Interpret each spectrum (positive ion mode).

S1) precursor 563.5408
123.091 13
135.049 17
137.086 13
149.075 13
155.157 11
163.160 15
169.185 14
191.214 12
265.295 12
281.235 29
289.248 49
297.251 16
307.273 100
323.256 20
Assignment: Best ion formula, uncertain: C37H71O3+. This scan alone may not settle the call. Some main peaks are unassigned, so the spectrum may be mixed. Retention 28.9 min.

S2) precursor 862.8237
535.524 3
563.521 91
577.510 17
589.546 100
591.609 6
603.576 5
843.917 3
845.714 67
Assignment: Best ion formula, uncertain: C55H108NO5+. Some main peaks are unassigned, so the spectrum may be mixed. Retention 28.9 min.

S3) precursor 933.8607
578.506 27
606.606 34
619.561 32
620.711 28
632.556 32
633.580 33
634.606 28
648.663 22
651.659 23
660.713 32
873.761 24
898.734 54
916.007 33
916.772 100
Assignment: Best ion formula, uncertain: C58H113N2O6+. This ion alone may not settle the call. Retention 28.9 min.

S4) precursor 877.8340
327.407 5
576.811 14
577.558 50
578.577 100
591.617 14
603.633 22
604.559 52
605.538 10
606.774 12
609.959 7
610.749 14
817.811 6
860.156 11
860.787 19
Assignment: Best ion formula, uncertain: C55H109N2O5+. Retention 29.0 min.

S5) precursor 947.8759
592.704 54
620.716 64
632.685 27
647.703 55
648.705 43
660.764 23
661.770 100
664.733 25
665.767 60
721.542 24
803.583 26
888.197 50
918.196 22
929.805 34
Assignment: Best ion formula, uncertain: C59H115N2O6+. This ion alone may not settle the call. Retention 29.1 min.

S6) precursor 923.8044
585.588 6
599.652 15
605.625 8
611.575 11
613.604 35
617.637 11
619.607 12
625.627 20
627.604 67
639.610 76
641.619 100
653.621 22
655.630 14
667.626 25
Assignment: Best ion formula, uncertain: C58H108NaO6+. Retention 28.9 min.
Annotated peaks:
  667.626 C42H83O5+
  653.621 C43H82NaO2+
  641.619 C42H82NaO2+
  627.604 C41H80NaO2+
  605.625 C41H81O2+

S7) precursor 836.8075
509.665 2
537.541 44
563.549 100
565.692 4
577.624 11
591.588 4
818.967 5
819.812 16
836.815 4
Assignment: Best ion formula, uncertain: C53H106NO5+. Retention 29.0 min.

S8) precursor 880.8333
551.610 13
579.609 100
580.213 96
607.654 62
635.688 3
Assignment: Best ion formula, uncertain: C55H110NO6+. Retention 29.1 min.

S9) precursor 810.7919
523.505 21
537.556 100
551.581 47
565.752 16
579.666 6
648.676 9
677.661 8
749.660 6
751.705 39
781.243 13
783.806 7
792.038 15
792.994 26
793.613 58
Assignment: Best ion formula, uncertain: C51H104NO5+. This scan alone may not settle the call. Retention 29.0 min.

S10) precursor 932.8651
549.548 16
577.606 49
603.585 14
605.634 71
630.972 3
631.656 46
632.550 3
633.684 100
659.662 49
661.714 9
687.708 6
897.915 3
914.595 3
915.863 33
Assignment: Best ion formula, uncertain: C59H114NO6+. Retention 29.1 min.

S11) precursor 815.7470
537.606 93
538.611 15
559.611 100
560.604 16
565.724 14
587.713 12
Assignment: Best ion formula, uncertain: C51H100NaO5+. This ion alone may not settle the call. Retention 29.0 min.

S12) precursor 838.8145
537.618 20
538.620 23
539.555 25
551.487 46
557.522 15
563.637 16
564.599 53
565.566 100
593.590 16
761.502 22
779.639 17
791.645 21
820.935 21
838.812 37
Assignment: Best ion formula, uncertain: C53H106NO5+. The selected precursor is its M+2 isotope peak. Retention 29.0 min.

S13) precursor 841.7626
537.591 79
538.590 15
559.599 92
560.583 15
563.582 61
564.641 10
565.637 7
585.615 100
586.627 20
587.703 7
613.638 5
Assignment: Best ion formula, uncertain: C53H102NaO5+. This ion alone may not settle the call. Retention 29.0 min.

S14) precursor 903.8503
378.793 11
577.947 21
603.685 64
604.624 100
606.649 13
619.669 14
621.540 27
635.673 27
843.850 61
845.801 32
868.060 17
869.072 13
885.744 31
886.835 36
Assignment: Best ion formula, uncertain: C57H111N2O5+. This ion alone may not settle the call. Retention 28.9 min.

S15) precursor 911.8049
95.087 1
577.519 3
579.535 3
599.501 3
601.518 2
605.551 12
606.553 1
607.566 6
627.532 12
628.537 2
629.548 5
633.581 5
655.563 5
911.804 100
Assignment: Ion C57H108NaO6+, likely [M+Na]+ of C57H108O6; structure open. Likely class: Glycerolipids. Retention 29.1 min.
Annotated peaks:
  911.804 C57H108NaO6+ (precursor)
  655.563 C41H76NaO4+
  629.548 C39H74NaO4+
  627.532 C39H72NaO4+
  599.501 C37H68NaO4+
  579.535 C37H71O4+
  577.519 C37H69O4+

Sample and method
Organism or sample type: Homo sapiens
Instrument: LTQ Orbitrap Velos
Material: cells
Strain: HEK293T
Time: 48 h
Project: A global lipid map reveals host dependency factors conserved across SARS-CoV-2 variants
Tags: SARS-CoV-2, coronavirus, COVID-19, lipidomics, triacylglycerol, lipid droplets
